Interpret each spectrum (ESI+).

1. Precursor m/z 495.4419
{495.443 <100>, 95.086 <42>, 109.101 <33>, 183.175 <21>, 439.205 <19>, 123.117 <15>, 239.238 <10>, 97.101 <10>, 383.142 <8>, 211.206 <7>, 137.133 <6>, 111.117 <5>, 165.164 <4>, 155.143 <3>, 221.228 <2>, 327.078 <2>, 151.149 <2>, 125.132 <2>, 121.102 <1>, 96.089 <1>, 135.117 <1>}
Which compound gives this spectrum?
Best ion formula, uncertain: C31H59O4+. Eluted at 26.0 min.
Assigned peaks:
- 95.086 C7H11+
- 97.101 C7H13+
- 109.101 C8H13+
- 111.117 C8H15+
- 123.117 C9H15+
- 137.133 C10H17+
- 151.149 C11H19+
- 155.143 C10H19O+
- 165.164 C12H21+
- 183.175 C12H23O+
- 211.206 C14H27O+
- 221.228 C16H29+
- 239.238 C16H31O+
- 495.443 precursor

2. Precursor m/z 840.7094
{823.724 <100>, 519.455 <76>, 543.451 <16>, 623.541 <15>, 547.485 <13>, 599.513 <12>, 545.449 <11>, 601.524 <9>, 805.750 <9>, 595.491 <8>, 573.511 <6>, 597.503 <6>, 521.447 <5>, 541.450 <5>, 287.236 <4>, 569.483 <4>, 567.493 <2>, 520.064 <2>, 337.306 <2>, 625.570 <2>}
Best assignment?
Ion formula C53H94NO6+; adduct and structure open. Likely class: Glycerolipids. This scan alone may not settle the call. Eluted at 26.0 min.
Assigned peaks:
- 519.455 C37H59O+
- 541.450 C32H61O6+
- 573.511 C34H69O6+
- 623.541 C42H71O3+

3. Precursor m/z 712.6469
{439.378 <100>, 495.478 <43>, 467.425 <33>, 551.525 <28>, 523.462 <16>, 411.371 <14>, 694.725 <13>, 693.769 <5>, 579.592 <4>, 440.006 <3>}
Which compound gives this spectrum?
Best ion formula, uncertain: C43H86NO6+. Eluted at 26.1 min.
Assigned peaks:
- 439.378 C27H51O4+
- 495.478 C32H63O3+

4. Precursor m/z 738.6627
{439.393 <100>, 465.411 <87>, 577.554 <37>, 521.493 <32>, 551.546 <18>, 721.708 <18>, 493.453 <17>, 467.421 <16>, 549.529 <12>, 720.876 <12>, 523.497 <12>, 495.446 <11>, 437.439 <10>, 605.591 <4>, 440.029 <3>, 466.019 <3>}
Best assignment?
Best ion formula, uncertain: C45H88NO6+. Eluted at 26.1 min.

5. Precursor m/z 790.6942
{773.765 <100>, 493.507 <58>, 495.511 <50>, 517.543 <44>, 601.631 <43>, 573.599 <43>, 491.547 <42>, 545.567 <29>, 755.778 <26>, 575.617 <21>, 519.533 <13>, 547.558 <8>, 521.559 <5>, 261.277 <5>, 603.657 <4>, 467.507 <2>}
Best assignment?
Best ion formula, uncertain: C49H92NO6+. This scan alone may not settle the call. Eluted at 26.2 min.

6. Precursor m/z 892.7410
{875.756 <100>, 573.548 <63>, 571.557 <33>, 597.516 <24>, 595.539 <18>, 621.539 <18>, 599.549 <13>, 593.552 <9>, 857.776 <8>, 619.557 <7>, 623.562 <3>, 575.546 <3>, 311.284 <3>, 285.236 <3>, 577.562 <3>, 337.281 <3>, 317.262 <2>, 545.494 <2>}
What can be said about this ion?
Best ion formula, uncertain: C57H98NO6+. Eluted at 26.2 min.

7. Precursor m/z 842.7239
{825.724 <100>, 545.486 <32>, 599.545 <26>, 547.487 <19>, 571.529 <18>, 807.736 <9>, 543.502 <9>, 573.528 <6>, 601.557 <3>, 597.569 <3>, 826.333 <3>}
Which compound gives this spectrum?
Ion formula C53H96NO6+; adduct and structure open. Likely class: Glycerolipids. This scan alone may not settle the call. Eluted at 26.3 min.
Assigned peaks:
- 543.502 C33H67O5+
- 571.529 C35H71O5+
- 573.528 C38H69O3+
- 825.724 C53H95NO5+•

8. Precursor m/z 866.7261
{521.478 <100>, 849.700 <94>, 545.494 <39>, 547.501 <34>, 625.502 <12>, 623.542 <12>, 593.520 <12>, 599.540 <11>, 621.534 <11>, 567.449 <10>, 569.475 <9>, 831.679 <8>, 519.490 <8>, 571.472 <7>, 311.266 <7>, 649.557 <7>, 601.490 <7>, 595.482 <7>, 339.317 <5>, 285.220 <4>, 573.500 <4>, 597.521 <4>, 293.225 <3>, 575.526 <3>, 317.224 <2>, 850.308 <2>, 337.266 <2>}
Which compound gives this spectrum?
Ion formula C55H96NO6+; adduct and structure open. Likely class: Glycerolipids. Eluted at 26.3 min.
Assigned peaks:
- 545.494 C36H65O3+
- 571.472 C37H63O4+
- 593.520 C40H67NO2+•
- 599.540 C40H71O3+
- 621.534 C38H71NO5+•
- 623.542 C42H71O3+
- 649.557 C44H73O3+
- 849.700 C55H93O6+ (NH3 lost)

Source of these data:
Acquired on: LTQ Velos ETD
Run type: pooled QC
Method: LC-MS/MS lipidomics, positive mode
Title: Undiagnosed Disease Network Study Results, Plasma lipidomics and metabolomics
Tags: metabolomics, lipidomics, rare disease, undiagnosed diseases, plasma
